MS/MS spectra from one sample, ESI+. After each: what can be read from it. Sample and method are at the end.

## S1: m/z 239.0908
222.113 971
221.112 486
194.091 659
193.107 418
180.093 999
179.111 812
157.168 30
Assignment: Best ion formula, uncertain: C12H15O5+. A better scan would help confirm this. Some main peaks are unassigned, so the spectrum may be mixed. Eluted at 10.3 min.

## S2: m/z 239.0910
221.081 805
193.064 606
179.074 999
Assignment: Neutral losses: H2O to 221.081. Best ion formula, uncertain: C12H15O5+. A better scan would help confirm this. Some main peaks are unassigned, so the spectrum may be mixed. Eluted at 10.2 min.

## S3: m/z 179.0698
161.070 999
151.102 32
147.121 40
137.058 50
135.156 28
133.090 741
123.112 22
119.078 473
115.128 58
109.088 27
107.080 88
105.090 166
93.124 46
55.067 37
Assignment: Best ion formula, uncertain: C10H11O3+. A better scan would help confirm this. Some main peaks are unassigned, so the spectrum may be mixed. Eluted at 10.2 min.

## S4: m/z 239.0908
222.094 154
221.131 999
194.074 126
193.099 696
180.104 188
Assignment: Best ion formula, uncertain: C12H15O5+. A better scan would help confirm this. Some main peaks are unassigned, so the spectrum may be mixed. Eluted at 10.2 min.

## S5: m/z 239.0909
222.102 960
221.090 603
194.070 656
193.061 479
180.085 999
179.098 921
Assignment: Best ion formula, uncertain: C12H15O5+. A better scan would help confirm this. Some main peaks are unassigned, so the spectrum may be mixed. Eluted at 10.3 min.

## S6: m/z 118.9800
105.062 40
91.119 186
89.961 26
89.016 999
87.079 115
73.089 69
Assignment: Reads as inorganic or metal-containing ion. A better scan would help confirm this. Eluted at 10.2 min.

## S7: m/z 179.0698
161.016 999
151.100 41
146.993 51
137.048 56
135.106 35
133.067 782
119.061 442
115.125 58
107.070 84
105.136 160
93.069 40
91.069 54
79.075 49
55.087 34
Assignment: Best ion formula, uncertain: C10H11O3+. A better scan would help confirm this. Some main peaks are unassigned, so the spectrum may be mixed. Eluted at 10.2 min.

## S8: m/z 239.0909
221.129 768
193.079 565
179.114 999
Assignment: Ion formula C12H15O5+; adduct and structure open. A better scan would help confirm this. Some main peaks are unassigned, so the spectrum may be mixed. Eluted at 10.3 min.

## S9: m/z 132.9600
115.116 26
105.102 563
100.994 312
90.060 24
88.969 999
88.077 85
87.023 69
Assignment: Reads as inorganic or metal-containing ion. A better scan would help confirm this. Eluted at 10.3 min.

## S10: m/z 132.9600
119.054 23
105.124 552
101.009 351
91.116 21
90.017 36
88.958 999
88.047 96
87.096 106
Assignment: Reads as inorganic or metal-containing ion. A better scan would help confirm this. Eluted at 10.3 min.

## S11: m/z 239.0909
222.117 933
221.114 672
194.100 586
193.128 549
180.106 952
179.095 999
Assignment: Best ion formula, uncertain: C12H15O5+. A better scan would help confirm this. Some main peaks are unassigned, so the spectrum may be mixed. Eluted at 10.3 min.

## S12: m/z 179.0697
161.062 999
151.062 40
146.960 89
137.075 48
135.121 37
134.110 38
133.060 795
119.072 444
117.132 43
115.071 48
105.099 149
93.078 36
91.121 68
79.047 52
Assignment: C10H11O3+; most likely C10H10O3 as [M+H]+. No structure assigned. Some main peaks are unassigned, so the spectrum may be mixed. Eluted at 10.3 min.

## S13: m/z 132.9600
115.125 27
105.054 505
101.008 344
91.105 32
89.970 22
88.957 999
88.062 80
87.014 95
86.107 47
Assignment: Reads as inorganic or metal-containing ion. A better scan would help confirm this. Eluted at 10.2 min.

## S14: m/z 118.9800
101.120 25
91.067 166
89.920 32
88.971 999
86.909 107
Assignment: Reads as inorganic or metal-containing ion. Eluted at 10.3 min.

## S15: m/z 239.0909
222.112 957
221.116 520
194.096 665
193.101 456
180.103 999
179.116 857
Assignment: Best ion formula, uncertain: C12H15O5+. A better scan would help confirm this. Some main peaks are unassigned, so the spectrum may be mixed. Eluted at 10.2 min.

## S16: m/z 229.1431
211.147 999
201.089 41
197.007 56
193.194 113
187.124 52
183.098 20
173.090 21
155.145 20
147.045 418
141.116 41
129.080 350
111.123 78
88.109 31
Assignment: Best ion formula, uncertain: C12H21O4+. A better scan would help confirm this. Some main peaks are unassigned, so the spectrum may be mixed. Eluted at 10.3 min.

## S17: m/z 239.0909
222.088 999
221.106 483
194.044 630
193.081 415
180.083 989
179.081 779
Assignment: Best ion formula, uncertain: C12H15O5+. A better scan would help confirm this. Some main peaks are unassigned, so the spectrum may be mixed. Eluted at 10.2 min.

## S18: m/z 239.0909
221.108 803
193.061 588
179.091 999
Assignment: Best ion formula, uncertain: C12H15O5+. A better scan would help confirm this. Some main peaks are unassigned, so the spectrum may be mixed. Eluted at 10.2 min.

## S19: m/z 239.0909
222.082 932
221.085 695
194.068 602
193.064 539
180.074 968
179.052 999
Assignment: Best ion formula, uncertain: C12H15O5+. A better scan would help confirm this. Some main peaks are unassigned, so the spectrum may be mixed. Eluted at 10.2 min.

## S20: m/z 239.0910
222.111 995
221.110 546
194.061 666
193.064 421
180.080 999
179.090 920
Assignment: Best ion formula, uncertain: C12H15O5+. A better scan would help confirm this. Some main peaks are unassigned, so the spectrum may be mixed. Eluted at 10.2 min.

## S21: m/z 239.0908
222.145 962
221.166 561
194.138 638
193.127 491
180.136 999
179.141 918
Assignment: Best ion formula, uncertain: C12H15O5+. A better scan would help confirm this. Some main peaks are unassigned, so the spectrum may be mixed. Eluted at 10.2 min.

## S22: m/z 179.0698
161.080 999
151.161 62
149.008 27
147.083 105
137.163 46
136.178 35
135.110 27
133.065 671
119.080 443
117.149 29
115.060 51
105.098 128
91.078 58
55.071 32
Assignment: Neutral losses: CH2O2 to 133.065. Best ion formula, uncertain: C10H11O3+. A better scan would help confirm this. Some main peaks are unassigned, so the spectrum may be mixed. Eluted at 10.3 min.

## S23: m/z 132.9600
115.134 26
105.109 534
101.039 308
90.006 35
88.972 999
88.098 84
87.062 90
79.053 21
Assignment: Reads as inorganic or metal-containing ion. A better scan would help confirm this. Eluted at 10.3 min.

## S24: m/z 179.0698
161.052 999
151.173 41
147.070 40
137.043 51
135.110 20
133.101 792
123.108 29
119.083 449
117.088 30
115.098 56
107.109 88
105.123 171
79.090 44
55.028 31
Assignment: Best ion formula, uncertain: C10H11O3+. A better scan would help confirm this. Some main peaks are unassigned, so the spectrum may be mixed. Eluted at 10.2 min.

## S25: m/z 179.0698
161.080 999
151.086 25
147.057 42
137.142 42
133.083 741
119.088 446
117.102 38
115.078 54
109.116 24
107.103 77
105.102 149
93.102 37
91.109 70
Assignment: Best ion formula, uncertain: C10H11O3+. A better scan would help confirm this. Some main peaks are unassigned, so the spectrum may be mixed. Eluted at 10.2 min.

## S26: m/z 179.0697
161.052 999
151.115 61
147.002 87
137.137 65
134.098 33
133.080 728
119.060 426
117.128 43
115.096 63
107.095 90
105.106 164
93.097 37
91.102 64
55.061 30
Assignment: Best ion formula, uncertain: C10H11O3+. A better scan would help confirm this. Some main peaks are unassigned, so the spectrum may be mixed. Eluted at 10.3 min.

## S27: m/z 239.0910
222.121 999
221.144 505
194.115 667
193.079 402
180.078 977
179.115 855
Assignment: Best ion formula, uncertain: C12H15O5+. A better scan would help confirm this. Some main peaks are unassigned, so the spectrum may be mixed. Eluted at 10.2 min.

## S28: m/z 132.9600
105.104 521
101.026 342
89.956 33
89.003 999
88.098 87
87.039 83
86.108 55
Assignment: Reads as inorganic or metal-containing ion. A better scan would help confirm this. Eluted at 10.3 min.

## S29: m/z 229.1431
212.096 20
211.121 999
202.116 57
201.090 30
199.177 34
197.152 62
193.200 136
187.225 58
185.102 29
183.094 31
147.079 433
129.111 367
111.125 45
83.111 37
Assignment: Best ion formula, uncertain: C12H21O4+. A better scan would help confirm this. Some main peaks are unassigned, so the spectrum may be mixed. Eluted at 10.2 min.

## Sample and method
Source: Homo sapiens
Instrument: LTQ Orbitrap Velos (Thermo Scientific)
Material: maternal plasma
Study: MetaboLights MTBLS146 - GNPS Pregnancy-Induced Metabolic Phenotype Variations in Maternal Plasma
Keywords: Homo sapiens
